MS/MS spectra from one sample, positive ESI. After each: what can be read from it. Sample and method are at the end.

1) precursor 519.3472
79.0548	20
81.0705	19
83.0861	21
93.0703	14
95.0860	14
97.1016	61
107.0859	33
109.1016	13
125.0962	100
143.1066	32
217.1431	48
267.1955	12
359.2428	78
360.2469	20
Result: Fragments with one fitting formula: 143.1066 C8H15O2+, 109.1016 C8H13+, 107.0859 C8H11+, 97.1016 C7H13+, 95.0860 C7H11+, 93.0703 C7H9+, 83.0861 C6H11+, 81.0705 C6H9+, 79.0548 C6H7+. RT 4.6 min.

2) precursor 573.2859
81.0705	38	C6H9+
95.0860	42	C7H11+
101.0600	41	C5H9O2+
107.0859	53	C8H11+
111.0444	68	C6H7O2+
123.0806	47
125.0962	74
129.0547	56	C6H9O3+
143.1068	44	C8H15O2+
155.0703	73	C8H11O3+
173.0809	100	C8H13O4+
201.1119	36	C10H17O4+
227.1271	47	C12H19O4+
373.1869	39
Result: Best ion formula, uncertain: C30H46NaO7S+. This spectrum alone may not be enough to confirm it. Confidence 0.66. RT 4.4 min.

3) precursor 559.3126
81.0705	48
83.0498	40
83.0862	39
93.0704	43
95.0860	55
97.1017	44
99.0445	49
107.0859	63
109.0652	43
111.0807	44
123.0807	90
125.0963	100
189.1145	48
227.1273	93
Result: Tentative formulas, best first: C28H47O11+ (91% of fragment height); C29H43N4O7+ (100% of fragment height). If right, neutral C28H46O11, [M+H]+. Assuming C28H47O11+: fragment formulas: 227.1273 C12H19O4+, 111.0807 C7H11O+, 109.0652 C7H9O+, 107.0859 C8H11+, 99.0445 C5H7O2+, 97.1017 C7H13+, 95.0860 C7H11+, 93.0704 C7H9+, 83.0862 C6H11+, 83.0498 C5H7O+, 81.0705 C6H9+. RT 4.5 min.

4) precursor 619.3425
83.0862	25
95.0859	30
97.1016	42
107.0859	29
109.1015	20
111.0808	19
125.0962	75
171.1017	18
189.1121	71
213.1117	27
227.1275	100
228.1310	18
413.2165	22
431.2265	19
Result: Tentative formulas, best first: C29H51N2O12+ (92% of fragment height). Fragments with one fitting formula: 171.1017 C9H15O3+, 111.0808 C7H11O+, 109.1015 C8H13+, 107.0859 C8H11+, 97.1016 C7H13+, 95.0859 C7H11+, 83.0862 C6H11+. RT 4.5 min.

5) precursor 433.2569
81.0705	5	C6H9+
93.0703	6	C7H9+
95.0861	7	C7H11+
97.1026	5
99.0445	5	C5H7O2+
107.0861	9	C8H11+
109.0650	6	C7H9O+
109.1017	6	C8H13+
119.0856	5	C9H11+
123.0808	5
125.0963	10
145.1012	5	C11H13+
227.1270	7	C12H19O4+
433.2574	100	C25H37O6+ precursor
Result: Best ion formula, uncertain: C25H37O6+. This scan alone may not settle the call. Confidence 0.75. RT 4.6 min.

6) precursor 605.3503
95.0860	22	C7H11+
97.1016	55	C7H13+
107.0859	28	C8H11+
109.1015	48	C8H13+
125.0962	100
143.1067	22	C8H15O2+
155.1065	23	C9H15O2+
173.1175	45	C9H17O3+
189.1120	84	C9H17O4+
227.1275	78	C12H19O4+
245.1422	37
369.2265	25	C20H33O6+
387.2378	23	C20H35O7+
445.2424	23	C22H37O9+
Result: Best ion formula, uncertain: C30H53O12+. Confidence 0.51. RT 4.6 min.

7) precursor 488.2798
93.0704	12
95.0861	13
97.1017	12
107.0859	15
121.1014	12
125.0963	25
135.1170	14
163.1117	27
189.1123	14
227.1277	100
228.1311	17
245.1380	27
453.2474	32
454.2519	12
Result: Fragments with one fitting formula: 163.1117 C11H15O+, 135.1170 C10H15+, 107.0859 C8H11+, 97.1017 C7H13+, 95.0861 C7H11+, 93.0704 C7H9+. RT 4.5 min.

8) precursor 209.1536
81.0705	28	C6H9+
93.0704	26	C7H9+
95.0860	30	C7H11+
99.0445	38	C5H7O2+
105.0339	40	C7H5O+
107.0859	26	C8H11+
109.1014	22	C8H13+
119.0857	18	C9H11+
123.0807	24
133.1012	31
149.0597	100
151.1117	23	C10H15O+
153.0911	28	C9H13O2+
209.1534	41	C13H21O2+ precursor
Result: Likely formula C13H20O2 ([M+H]+, ion C13H21O2+). Confidence 0.82. RT 4.6 min.
Structure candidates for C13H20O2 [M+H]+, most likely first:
  0.06 CC(=O)C=CC12OC1(C)CCCC2(C)C
  0.06 CC1=CC(=O)CC(C)(C)C1C=CC(C)O
  0.88 not listed

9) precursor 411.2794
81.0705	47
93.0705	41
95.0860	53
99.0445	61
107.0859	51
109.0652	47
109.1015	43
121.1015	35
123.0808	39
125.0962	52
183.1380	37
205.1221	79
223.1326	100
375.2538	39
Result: Fragments with one fitting formula: 109.1015 C8H13+, 109.0652 C7H9O+, 107.0859 C8H11+, 99.0445 C5H7O2+, 95.0860 C7H11+, 93.0705 C7H9+, 81.0705 C6H9+. RT 4.6 min.

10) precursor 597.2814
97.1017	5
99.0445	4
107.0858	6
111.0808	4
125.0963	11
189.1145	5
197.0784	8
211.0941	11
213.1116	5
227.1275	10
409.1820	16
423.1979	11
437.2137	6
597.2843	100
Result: Fragments with one fitting formula: 111.0808 C7H11O+, 107.0858 C8H11+, 99.0445 C5H7O2+, 97.1017 C7H13+. RT 4.6 min.

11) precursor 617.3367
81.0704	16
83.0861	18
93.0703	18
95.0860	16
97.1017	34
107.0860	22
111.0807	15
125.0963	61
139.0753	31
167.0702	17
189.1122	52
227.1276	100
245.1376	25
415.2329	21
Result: Fragments with one fitting formula: 111.0807 C7H11O+, 107.0860 C8H11+, 97.1017 C7H13+, 95.0860 C7H11+, 93.0703 C7H9+, 83.0861 C6H11+, 81.0704 C6H9+. RT 4.5 min.

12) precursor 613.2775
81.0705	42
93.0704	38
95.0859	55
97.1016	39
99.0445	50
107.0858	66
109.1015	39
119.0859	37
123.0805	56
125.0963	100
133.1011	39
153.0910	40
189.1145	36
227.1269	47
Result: Fragments with one fitting formula: 119.0859 C9H11+, 109.1015 C8H13+, 107.0858 C8H11+, 99.0445 C5H7O2+, 97.1016 C7H13+, 95.0859 C7H11+, 93.0704 C7H9+, 81.0705 C6H9+. RT 4.4 min.

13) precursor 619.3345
81.0705	19	C6H9+
93.0704	15	C7H9+
95.0860	21	C7H11+
97.1016	42	C7H13+
107.0859	26	C8H11+
123.0806	32
125.0962	64
151.0753	32	C9H11O2+
153.0911	16	C9H13O2+
189.1121	52	C9H17O4+
227.1275	100	C12H19O4+
245.1379	32	C12H21O5+
413.2159	22	C21H33O8+
415.2339	28	C21H35O8+
Result: Best ion formula, uncertain: C30H51O13+. RT 4.4 min.

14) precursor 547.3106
83.0861	52	C6H11+
97.1016	54	C7H13+
107.0860	25	C8H11+
111.0808	32	C7H11O+
125.0963	93
143.0703	43	C7H11O3+
175.0966	42	C8H15O4+
189.1122	93	C9H17O4+
213.1121	47	C11H17O4+
227.1277	100	C12H19O4+
245.1382	43	C12H21O5+
341.1954	29	C18H29O6+
369.2281	25	C20H33O6+
529.3008	24	C27H45O10+
Result: Best ion formula, uncertain: C27H47O11+. RT 4.5 min.

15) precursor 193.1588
81.0705	6	C6H9+
93.0704	54	C7H9+
94.0736	5
95.0859	5	C7H11+
105.0702	7	C8H9+
107.0859	13	C8H11+
119.0857	13	C9H11+
133.1012	9
135.0442	5
135.1169	100	C10H15+
136.1201	14
147.1167	6	C11H15+
175.1481	26	C13H19+
193.1587	6	C13H21O+ precursor
Result: Likely formula C13H20O ([M+H]+, ion C13H21O+). Confidence 0.79. RT 4.4 min.
Structure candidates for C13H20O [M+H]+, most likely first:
  0.10 Ionone, CC(=O)C=CC1C(C)=CCCC1(C)C
  0.05 1-(3-methyl-6-prop-1-en-2-ylcyclohex-2-en-1-yl)propan-2-one, C=C(C)C1CCC(C)=CC1CC(C)=O
  0.04 pseudoionone, CC(=O)C=CC=C(C)CCC=C(C)C
  0.81 not listed

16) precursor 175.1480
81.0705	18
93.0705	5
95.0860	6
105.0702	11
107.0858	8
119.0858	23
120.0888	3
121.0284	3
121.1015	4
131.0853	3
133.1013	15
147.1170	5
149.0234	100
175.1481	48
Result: Ion formula C13H19+; adduct and structure open. This ion alone may not settle the call. RT 4.5 min.

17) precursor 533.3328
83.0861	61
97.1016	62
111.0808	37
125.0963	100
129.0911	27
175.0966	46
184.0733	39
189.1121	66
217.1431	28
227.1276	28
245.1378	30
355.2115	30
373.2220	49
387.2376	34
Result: Tentative formulas, best first: C28H45N4O6+ (100% of fragment height). Fragments with one fitting formula: 129.0911 C7H13O2+, 111.0808 C7H11O+, 97.1016 C7H13+, 83.0861 C6H11+. RT 4.5 min.

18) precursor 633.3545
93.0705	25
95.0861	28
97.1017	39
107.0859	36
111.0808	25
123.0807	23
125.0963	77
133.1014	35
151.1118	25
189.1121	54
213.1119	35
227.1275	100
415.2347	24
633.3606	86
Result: Tentative formulas, best first: C35H54O8P+ (100% of fragment height). Fragments with one fitting formula: 151.1118 C10H15O+, 111.0808 C7H11O+, 107.0859 C8H11+, 97.1017 C7H13+, 95.0861 C7H11+, 93.0705 C7H9+. RT 4.6 min.

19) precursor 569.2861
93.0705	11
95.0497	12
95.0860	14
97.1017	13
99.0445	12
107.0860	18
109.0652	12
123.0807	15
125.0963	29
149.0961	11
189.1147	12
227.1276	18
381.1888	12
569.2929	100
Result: Fragments with one fitting formula: 109.0652 C7H9O+, 107.0860 C8H11+, 99.0445 C5H7O2+, 97.1017 C7H13+, 95.0860 C7H11+, 95.0497 C6H7O+, 93.0705 C7H9+. RT 4.5 min.

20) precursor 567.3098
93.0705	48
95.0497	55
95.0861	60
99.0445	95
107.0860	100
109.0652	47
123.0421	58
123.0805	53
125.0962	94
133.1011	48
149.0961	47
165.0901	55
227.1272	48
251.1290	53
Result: Tentative formulas, best first: C37H43O5+ (90% of fragment height). Assuming C37H43O5+: fragment formulas: 251.1290 C14H19O4+, 227.1272 C12H19O4+, 109.0652 C7H9O+, 107.0860 C8H11+, 99.0445 C5H7O2+, 95.0861 C7H11+, 95.0497 C6H7O+, 93.0705 C7H9+. RT 4.5 min.

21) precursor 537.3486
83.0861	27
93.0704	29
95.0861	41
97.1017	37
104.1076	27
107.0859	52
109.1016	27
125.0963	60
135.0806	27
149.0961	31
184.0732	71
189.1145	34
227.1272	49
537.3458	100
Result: Fragments with one fitting formula: 109.1016 C8H13+, 107.0859 C8H11+, 104.1076 C5H14NO+, 97.1017 C7H13+, 95.0861 C7H11+, 93.0704 C7H9+, 83.0861 C6H11+. Commonly read as 104.1076 (choline), though other structures fit. RT 4.5 min.

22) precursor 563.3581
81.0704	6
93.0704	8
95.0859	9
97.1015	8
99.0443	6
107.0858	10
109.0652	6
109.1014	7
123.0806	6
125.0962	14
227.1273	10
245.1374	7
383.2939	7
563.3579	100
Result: Tentative formulas, best first: C32H51O8+ (90% of fragment height). Assuming C32H51O8+: peaks explained: 383.2939 C26H39O2+, 227.1273 C12H19O4+, 109.1014 C8H13+, 109.0652 C7H9O+, 107.0858 C8H11+, 99.0443 C5H7O2+, 97.1015 C7H13+, 95.0859 C7H11+, 93.0704 C7H9+, 81.0704 C6H9+. Neutral losses: C6H12O6 to 383.2939. RT 4.5 min.

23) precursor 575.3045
83.0861	54	C6H11+
97.1016	41	C7H13+
107.0859	26	C8H11+
111.0807	35	C7H11O+
125.0962	70
139.0753	28	C8H11O2+
157.0859	25	C8H13O3+
175.0966	58	C8H15O4+
189.1121	61	C9H17O4+
213.1119	94	C11H17O4+
227.1275	100	C12H19O4+
383.2057	30	C20H31O7+
387.1994	27
401.2168	34	C20H33O8+
Result: Best ion formula, uncertain: C28H47O12+. RT 4.6 min.

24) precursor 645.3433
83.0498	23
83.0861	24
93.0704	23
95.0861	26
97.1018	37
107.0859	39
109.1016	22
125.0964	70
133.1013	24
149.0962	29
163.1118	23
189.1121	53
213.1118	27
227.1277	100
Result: Tentative formulas, best first: C39H49O8+ (96% of fragment height). Fragments with one fitting formula: 163.1118 C11H15O+, 109.1016 C8H13+, 107.0859 C8H11+, 97.1018 C7H13+, 95.0861 C7H11+, 93.0704 C7H9+, 83.0861 C6H11+, 83.0498 C5H7O+. RT 4.6 min.

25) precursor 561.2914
83.0497	15	C5H7O+
83.0860	18	C6H11+
97.1016	34	C7H13+
107.0858	24	C8H11+
125.0962	55
153.0911	14	C9H13O2+
189.1120	43	C9H17O4+
213.1115	13	C11H17O4+
227.1275	100	C12H19O4+
228.1309	17
245.1377	21	C12H21O5+
373.1855	23	C18H29O8+
397.2222	27	C21H33O7+
415.2326	19	C21H35O8+
Result: Best ion formula, uncertain: C27H45O12+. RT 4.5 min.

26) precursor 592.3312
83.0861	17	C6H11+
97.1016	20	C7H13+
125.0963	38
175.0965	16	C8H15O4+
189.1122	39	C9H17O4+
213.1121	32	C11H17O4+
227.1277	100	C12H19O4+
228.1312	16
369.1902	16	C19H29O7+
387.2009	34	C19H31O8+
401.2168	17	C20H33O8+
415.2325	17	C21H35O8+
539.2842	19	C28H43O10+
557.2943	18	C28H45O11+
Result: Best ion formula, uncertain: C28H50NO12+. RT 4.6 min.

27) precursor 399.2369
81.0705	34	C6H9+
83.0861	39	C6H11+
93.0703	37	C7H9+
95.0860	39	C7H11+
97.1016	68	C7H13+
99.0445	42	C5H7O2+
107.0859	47	C8H11+
109.1015	100	C8H13+
111.0809	28	C7H11O+
125.0962	94
173.1194	27
189.1120	59	C9H17O4+
227.1276	57	C12H19O4+
399.2391	80	C21H35O7+ precursor
Result: Best ion formula, uncertain: C21H35O7+. This scan alone may not settle the call. Confidence 0.87. RT 4.5 min.

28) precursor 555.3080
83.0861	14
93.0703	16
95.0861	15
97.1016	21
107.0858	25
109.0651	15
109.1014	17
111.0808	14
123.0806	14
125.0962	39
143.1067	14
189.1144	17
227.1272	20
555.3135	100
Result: Fragments with one fitting formula: 143.1067 C8H15O2+, 111.0808 C7H11O+, 109.1014 C8H13+, 109.0651 C7H9O+, 107.0858 C8H11+, 97.1016 C7H13+, 95.0861 C7H11+, 93.0703 C7H9+, 83.0861 C6H11+. RT 4.5 min.

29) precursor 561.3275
83.0861	61	C6H11+
97.1016	63	C7H13+
107.0859	28	C8H11+
111.0808	35	C7H11O+
125.0963	100
175.0965	58	C8H15O4+
189.1121	97	C9H17O4+
213.1120	46	C11H17O4+
227.1277	86	C12H19O4+
245.1379	28	C12H21O5+
355.2112	39	C19H31O6+
373.2220	31	C19H33O7+
401.2161	24	C20H33O8+
525.3053	28	C28H45O9+
Result: Best ion formula, uncertain: C28H49O11+. RT 4.6 min.

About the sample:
Source given for the study: environmental samples
Instrument: Q-Exactive
Preparation in this study: Swabs of environmental surfaces, extracted and analysed by untargeted LC-MS/MS on a Q-Exactive.
Material: environmental swab
Setting: human habitat
Project: MS Human Habitat Group 2
